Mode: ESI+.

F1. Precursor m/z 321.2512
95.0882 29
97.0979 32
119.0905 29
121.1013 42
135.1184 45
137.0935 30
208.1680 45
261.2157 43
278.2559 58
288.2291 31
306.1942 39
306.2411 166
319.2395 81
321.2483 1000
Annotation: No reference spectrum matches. No formula scored well. Retention 6.2 min.

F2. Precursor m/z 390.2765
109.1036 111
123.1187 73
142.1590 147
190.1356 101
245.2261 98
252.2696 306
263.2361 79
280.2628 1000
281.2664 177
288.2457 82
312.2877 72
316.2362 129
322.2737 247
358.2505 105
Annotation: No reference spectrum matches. No formula scored well. Mass differences fit CH4O to 358.2505. Low-mass fragments fit 142.1590 C9H20N+, 123.1187 C9H15+. Retention 7.1 min.

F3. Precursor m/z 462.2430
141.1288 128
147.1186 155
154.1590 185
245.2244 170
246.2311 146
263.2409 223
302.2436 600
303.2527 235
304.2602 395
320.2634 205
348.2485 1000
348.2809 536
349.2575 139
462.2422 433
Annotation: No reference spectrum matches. No formula scored well. Low-mass fragments fit 154.1590 C10H20N+, 141.1288 C9H17O+. Retention 6.8 min.

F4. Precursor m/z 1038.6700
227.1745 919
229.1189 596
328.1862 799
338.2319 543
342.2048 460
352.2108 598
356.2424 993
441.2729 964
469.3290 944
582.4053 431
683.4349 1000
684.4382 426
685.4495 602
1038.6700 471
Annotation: Tentative composition C52H92N7O14+. (p = 0.53). Retention 6.8 min.

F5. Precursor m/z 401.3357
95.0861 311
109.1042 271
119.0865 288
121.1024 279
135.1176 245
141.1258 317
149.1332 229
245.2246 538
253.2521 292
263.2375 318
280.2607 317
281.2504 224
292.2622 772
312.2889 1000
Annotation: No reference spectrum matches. Formula candidates: C22H45N2O4+ (68% of fragment height). Low-mass fragments fit 149.1332 C11H17+, 135.1176 C10H15+, 121.1024 C9H13+, 119.0865 C9H11+, 95.0861 C7H11+. Retention 5.7 min.

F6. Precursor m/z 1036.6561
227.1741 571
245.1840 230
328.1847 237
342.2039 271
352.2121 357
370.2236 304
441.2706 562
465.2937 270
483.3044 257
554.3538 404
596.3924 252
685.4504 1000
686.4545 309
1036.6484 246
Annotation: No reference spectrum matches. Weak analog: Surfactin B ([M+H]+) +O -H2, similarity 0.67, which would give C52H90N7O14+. No formula scored well. Retention 6.6 min.

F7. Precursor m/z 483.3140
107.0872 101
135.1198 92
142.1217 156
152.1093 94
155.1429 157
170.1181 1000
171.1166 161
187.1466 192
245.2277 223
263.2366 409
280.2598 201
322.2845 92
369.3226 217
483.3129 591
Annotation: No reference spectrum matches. No formula scored well. Low-mass fragments fit 107.0872 C8H11+. Retention 5.8 min.

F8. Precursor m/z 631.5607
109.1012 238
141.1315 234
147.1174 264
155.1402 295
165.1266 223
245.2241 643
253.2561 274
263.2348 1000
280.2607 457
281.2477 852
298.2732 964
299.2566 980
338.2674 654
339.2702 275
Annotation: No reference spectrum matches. Formula candidates: C36H75N2O6+ (68% of fragment height). Low-mass fragments fit 147.1174 C11H15+. Retention 5.3 min.

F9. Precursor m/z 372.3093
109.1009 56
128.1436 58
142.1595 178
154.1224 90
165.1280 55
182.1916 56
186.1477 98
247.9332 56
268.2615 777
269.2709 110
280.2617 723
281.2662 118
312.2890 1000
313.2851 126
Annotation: Tentative composition C21H42NO4+. (p = 0.87). Retention 5.4 min.
Peak assignments: 312.2890 = C19H38NO2+ loss of C2H4O2; 280.2617 = C18H34NO+ loss of C3H8O3; 186.1477 = C10H20NO2+ loss of C11H22O2; 182.1916 = C12H24N+ loss of C9H18O4; 165.1280 = C11H17O+; 154.1224 = C9H16NO+; 142.1595 = C9H20N+; 128.1436 = C8H18N+; 109.1009 = C8H13+

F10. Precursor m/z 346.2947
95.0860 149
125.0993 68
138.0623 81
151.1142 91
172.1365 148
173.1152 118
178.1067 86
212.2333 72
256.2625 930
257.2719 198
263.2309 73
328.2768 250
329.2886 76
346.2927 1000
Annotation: Tentative composition C19H40NO4+. (p = 0.68). Retention 5.3 min.
Peak assignments: 346.2927 = C19H40NO4+ (precursor); 256.2625 = C16H34NO+ loss of C3H6O3; 178.1067 = C7H16NO4+ loss of C12H24; 95.0860 = C7H11+

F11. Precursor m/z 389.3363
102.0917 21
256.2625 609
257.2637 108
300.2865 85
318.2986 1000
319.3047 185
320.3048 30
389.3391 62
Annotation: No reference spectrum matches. Formula candidates: C21H45N2O4+ (56% of fragment height). Retention 4.9 min.

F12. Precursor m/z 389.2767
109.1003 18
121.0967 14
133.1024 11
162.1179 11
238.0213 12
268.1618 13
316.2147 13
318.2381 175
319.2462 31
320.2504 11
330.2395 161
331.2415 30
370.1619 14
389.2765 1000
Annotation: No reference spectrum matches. No formula scored well. Low-mass fragments fit 133.1024 C10H13+, 121.0967 C4H13N2O2+. Retention 5.9 min.

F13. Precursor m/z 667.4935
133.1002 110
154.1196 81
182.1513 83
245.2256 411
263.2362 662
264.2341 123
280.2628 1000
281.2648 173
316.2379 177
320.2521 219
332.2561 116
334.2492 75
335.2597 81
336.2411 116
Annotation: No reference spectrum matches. No formula scored well. Retention 6.2 min.

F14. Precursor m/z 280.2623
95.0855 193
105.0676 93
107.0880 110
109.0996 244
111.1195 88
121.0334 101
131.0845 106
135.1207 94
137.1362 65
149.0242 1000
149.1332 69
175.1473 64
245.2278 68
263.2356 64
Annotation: Tentative composition C18H34NO+. Some main peaks are unassigned, so the spectrum may be mixed. Retention 6.4 min.

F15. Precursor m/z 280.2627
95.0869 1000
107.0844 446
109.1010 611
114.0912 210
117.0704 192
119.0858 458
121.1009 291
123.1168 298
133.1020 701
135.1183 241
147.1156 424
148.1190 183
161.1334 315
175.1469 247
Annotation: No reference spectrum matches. Formula candidates: C18H34NO+ (69% of fragment height). If C18H34NO+: peaks explained: 135.1183 C10H15+, 133.1020 C10H13+, 123.1168 C9H15+, 121.1009 C9H13+, 119.0858 C9H11+, 117.0704 C9H9+, 114.0912 C6H12NO+, 109.1010 C8H13+, 107.0844 C8H11+, 95.0869 C7H11+. Retention 5.7 min.

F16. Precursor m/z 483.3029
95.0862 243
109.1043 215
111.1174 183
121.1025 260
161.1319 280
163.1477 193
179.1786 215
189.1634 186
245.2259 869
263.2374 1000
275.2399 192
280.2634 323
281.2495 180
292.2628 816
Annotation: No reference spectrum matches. No formula scored well. Low-mass fragments fit 121.1025 C9H13+, 111.1174 C8H15+, 95.0862 C7H11+. Retention 6.4 min.

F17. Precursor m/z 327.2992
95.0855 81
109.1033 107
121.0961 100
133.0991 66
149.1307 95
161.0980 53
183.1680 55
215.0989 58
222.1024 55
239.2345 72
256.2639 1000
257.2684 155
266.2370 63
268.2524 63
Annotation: Tentative composition C19H39N2O2+. (p = 0.57). Retention 6.9 min.
Peak assignments: 256.2639 = C16H34NO+ loss of C3H5NO; 161.0980 = C11H13O+ loss of C8H26N2O; 121.0961 = C4H13N2O2+; 95.0855 = C7H11+

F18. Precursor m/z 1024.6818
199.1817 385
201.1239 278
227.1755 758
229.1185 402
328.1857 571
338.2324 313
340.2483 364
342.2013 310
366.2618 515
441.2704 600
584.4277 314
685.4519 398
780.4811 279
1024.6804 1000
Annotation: Tentative composition C52H92N7O13+. What was isolated is the M+2 isotope of that ion. (p = 0.62). Retention 7.4 min.

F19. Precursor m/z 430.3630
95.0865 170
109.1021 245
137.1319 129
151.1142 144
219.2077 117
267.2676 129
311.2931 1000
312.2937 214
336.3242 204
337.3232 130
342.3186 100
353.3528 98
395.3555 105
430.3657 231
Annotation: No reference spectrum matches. No formula scored well. Low-mass fragments fit 109.1021 C8H13+, 95.0865 C7H11+. Retention 6.8 min.

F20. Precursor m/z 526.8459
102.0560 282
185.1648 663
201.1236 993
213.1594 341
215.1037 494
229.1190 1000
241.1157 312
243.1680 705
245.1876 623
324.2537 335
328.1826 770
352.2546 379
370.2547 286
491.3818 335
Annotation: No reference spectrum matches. No formula scored well. Low-mass fragments fit 102.0560 C4H8NO2+. Retention 6.4 min.

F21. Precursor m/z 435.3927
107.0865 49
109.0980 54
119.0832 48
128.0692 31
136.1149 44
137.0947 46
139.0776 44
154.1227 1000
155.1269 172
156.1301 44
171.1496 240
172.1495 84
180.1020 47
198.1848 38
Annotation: Tentative composition C27H51N2O2+. (p = 0.78). Retention 7.5 min.
Peak assignments: 180.1020 = C10H14NO2+; 171.1496 = C9H19N2O+; 154.1227 = C9H16NO+; 119.0832 = C4H11N2O2+; 107.0865 = C8H11+

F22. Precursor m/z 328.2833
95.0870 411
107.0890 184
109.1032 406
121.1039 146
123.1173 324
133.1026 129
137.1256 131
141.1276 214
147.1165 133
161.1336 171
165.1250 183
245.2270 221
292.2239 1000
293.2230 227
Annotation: Composition C19H38NO3+; not identified further. Some main peaks are unassigned, so the spectrum may be mixed. Retention 5.5 min.

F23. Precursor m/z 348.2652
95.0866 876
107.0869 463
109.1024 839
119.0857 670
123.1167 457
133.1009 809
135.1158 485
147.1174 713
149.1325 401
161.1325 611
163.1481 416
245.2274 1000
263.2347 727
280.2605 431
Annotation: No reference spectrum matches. Formula candidates: C20H34N3O2+ (80% of fragment height). Low-mass fragments fit 147.1174 C11H15+, 119.0857 C9H11+, 109.1024 C8H13+, 107.0869 C8H11+, 95.0866 C7H11+. Retention 7.0 min.

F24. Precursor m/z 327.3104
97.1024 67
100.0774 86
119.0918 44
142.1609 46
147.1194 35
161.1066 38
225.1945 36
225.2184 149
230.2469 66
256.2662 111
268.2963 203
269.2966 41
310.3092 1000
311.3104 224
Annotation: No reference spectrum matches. No formula scored well. Low-mass fragments fit 100.0774 C5H10NO+, 97.1024 C7H13+. Retention 6.2 min.

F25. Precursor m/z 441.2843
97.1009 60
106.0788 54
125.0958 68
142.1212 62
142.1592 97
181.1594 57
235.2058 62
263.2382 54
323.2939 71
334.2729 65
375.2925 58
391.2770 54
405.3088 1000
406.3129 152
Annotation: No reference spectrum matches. No formula scored well. Mass differences fit HCl to 405.3088. Low-mass fragments fit 142.1592 C9H20N+, 97.1009 C7H13+. Retention 6.8 min.

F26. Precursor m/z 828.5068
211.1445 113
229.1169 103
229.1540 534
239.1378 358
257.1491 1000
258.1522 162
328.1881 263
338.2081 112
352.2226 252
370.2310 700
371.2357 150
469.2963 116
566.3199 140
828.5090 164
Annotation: Tentative composition C39H70N7O12+. (p = 0.59). Retention 5.0 min.
Peak assignments: 828.5090 = C39H70N7O12+ (precursor); 257.1491 = C12H21N2O4+; 211.1445 = C11H19N2O2+
Chance of each structure for C39H69N7O12 [M+H]+: CCC(C)C(NC(=O)C(CC(C)C)NC(=O)C(CC(=O)O)NC(=O)C(NC(=O)C(CC(C)C)NC(=O)C(CC(C)C)NC(=O)C(CCC(=O)O)NC)C(C)C)C(=O)O, p=15%; CCC(C)C(NC(=O)C(CC(C)C)NC(=O)C(CC(=O)O)NC(=O)C(NC(=O)C(CC(C)C)NC(=O)C(CC(C)C)NC(=O)C(N)CCC(=O)O)C(C)CC)C(=O)O, p=4%; none of these, p=81%

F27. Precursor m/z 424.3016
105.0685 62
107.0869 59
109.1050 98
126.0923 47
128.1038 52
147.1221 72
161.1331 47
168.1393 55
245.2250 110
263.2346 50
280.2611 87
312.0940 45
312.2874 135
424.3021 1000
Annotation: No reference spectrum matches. No formula scored well. Low-mass fragments fit 161.1331 C12H17+, 107.0869 C8H11+. Retention 7.2 min.

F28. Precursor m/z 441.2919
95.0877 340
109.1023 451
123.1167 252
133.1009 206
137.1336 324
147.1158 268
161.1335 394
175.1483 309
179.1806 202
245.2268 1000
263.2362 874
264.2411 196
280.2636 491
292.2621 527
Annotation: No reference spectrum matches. No formula scored well. Low-mass fragments fit 161.1335 C12H17+, 137.1336 C10H17+, 109.1023 C8H13+. Retention 5.6 min.

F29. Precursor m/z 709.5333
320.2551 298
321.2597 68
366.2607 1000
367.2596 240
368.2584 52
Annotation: Tentative composition C38H74N2NaO8+. (p = 0.54). Retention 5.6 min.
Peak assignments: 366.2607 = C19H37NNaO4+; 320.2551 = C18H35NNaO2+

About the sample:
Organism or sample type: Bacillus subtilis
Instrument: maXis
Run type: standard
Strain: EA-CB0015
Dataset: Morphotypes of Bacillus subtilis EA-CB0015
